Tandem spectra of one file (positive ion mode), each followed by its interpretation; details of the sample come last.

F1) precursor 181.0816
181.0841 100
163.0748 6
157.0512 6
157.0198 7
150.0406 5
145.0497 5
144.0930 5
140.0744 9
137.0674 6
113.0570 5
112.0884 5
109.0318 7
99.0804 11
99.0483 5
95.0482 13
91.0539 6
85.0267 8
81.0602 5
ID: Mass differences fit CH5N to 150.0406. Low-mass fragments fit 99.0804 C6H11O+. Formula: undetermined. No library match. Elutes at 37 s.

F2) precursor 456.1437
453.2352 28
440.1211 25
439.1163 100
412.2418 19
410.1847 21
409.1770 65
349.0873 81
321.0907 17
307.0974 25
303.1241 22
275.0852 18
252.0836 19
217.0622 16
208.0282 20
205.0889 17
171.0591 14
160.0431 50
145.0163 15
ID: Mass differences fit NH3 to 439.1163. Ion C19H26N3O8S+, likely [M+NH4]+ of C19H22N2O8S; structure open. This scan alone may not settle the call. Elutes at 136 s.

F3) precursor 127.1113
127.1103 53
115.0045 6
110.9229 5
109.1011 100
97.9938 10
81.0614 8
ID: Mass differences fit H2O to 109.1011. Ion C8H15O+, likely [M+H]+ of C8H14O; structure open. Elutes at 165 s.

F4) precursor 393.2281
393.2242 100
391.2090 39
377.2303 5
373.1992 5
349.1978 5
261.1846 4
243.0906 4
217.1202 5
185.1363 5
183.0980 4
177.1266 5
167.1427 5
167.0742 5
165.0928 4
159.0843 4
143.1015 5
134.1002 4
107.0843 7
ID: Mass differences fit C5H8O4 to 261.1846. Formula: undetermined. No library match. Elutes at 218 s.

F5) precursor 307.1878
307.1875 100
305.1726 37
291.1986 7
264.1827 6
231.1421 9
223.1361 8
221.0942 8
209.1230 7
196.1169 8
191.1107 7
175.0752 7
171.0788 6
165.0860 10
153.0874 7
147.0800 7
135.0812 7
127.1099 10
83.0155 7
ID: Mass differences fit HNCO to 264.1827. Formula: undetermined. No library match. Elutes at 228 s.

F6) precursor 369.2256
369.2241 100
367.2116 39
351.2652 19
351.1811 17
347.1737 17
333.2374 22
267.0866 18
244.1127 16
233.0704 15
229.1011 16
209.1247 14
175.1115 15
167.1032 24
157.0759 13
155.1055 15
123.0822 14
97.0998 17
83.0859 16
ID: Low-mass fragments fit 157.0759 C10H9N2+, 83.0859 C6H11+. Formula: undetermined. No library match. Elutes at 243 s.

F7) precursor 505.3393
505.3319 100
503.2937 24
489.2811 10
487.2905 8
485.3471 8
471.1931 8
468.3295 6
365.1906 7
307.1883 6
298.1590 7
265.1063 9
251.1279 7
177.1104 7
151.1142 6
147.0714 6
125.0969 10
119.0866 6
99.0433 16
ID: Formula: undetermined. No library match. Elutes at 250 s.

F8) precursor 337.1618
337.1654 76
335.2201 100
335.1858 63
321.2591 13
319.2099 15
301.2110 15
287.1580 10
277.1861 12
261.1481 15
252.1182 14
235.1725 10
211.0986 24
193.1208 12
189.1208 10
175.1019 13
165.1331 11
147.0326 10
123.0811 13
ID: Low-mass fragments fit 123.0811 C8H11O+. Formula: undetermined. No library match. Elutes at 253 s.

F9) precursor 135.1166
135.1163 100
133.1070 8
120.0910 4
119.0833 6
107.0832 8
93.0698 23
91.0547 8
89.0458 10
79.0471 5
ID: Mass differences fit C3H6 to 93.0698. Fragments: 93.0698 C7H9+, 91.0547 C7H7+. Ion formula C10H15+; adduct and structure open. Elutes at 272 s.

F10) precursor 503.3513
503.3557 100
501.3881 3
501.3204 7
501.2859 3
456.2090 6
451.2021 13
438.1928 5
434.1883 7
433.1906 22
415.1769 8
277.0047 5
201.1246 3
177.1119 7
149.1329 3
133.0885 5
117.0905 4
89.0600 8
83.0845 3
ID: Low-mass fragments fit 149.1329 C11H17+, 89.0600 C4H9O2+. Formula: undetermined. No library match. Elutes at 360 s.

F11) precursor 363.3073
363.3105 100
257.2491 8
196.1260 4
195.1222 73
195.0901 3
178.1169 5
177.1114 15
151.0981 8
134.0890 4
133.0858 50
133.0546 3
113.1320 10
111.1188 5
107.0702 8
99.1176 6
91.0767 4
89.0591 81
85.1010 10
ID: Low-mass fragments fit 133.0858 C6H13O3+, 113.1320 C8H17+, 107.0702 C4H11O3+, 89.0591 C4H9O2+, 85.1010 C6H13+. Formula: undetermined. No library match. Elutes at 391 s.

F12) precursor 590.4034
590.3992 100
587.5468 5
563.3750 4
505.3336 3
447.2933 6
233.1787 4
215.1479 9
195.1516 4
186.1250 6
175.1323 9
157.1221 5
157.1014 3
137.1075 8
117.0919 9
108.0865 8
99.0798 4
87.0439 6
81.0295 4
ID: Low-mass fragments fit 157.1221 C9H17O2+, 157.1014 C12H13+, 137.1075 C8H13N2+, 87.0439 C4H7O2+. Formula: undetermined. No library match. Elutes at 528 s.

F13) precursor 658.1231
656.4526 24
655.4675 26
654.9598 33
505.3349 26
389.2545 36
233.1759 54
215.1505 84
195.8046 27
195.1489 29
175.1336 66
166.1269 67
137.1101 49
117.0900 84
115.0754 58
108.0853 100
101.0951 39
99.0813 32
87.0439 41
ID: Low-mass fragments fit 115.0754 C6H11O2+, 87.0439 C4H7O2+. Formula: undetermined. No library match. Elutes at 538 s.

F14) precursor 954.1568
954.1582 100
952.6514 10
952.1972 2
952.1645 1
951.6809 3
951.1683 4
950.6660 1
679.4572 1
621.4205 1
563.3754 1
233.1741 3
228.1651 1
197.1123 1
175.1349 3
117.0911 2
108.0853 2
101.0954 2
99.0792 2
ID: Low-mass fragments fit 117.0911 C6H13O2+. Formula: undetermined. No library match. Elutes at 545 s.

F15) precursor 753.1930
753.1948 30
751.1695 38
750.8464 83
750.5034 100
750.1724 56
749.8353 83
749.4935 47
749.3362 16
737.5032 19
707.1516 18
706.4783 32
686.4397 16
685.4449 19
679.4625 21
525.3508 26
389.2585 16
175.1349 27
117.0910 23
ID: Mass differences fit C2H6O to 707.1516. Low-mass fragments fit 117.0910 C6H13O2+. Formula: undetermined. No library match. Elutes at 602 s.

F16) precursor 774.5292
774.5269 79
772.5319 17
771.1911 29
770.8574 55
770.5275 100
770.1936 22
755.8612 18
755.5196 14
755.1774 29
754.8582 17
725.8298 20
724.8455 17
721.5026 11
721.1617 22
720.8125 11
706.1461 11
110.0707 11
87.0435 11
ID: Low-mass fragments fit 110.0707 C5H8N3+, 87.0435 C4H7O2+. Formula: undetermined. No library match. Elutes at 606 s.

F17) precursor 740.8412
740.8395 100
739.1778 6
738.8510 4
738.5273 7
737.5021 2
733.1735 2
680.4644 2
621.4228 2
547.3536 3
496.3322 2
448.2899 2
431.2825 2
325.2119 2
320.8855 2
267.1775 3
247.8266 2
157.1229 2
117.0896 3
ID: Low-mass fragments fit 157.1229 C9H17O2+. Formula: undetermined. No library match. Elutes at 612 s.
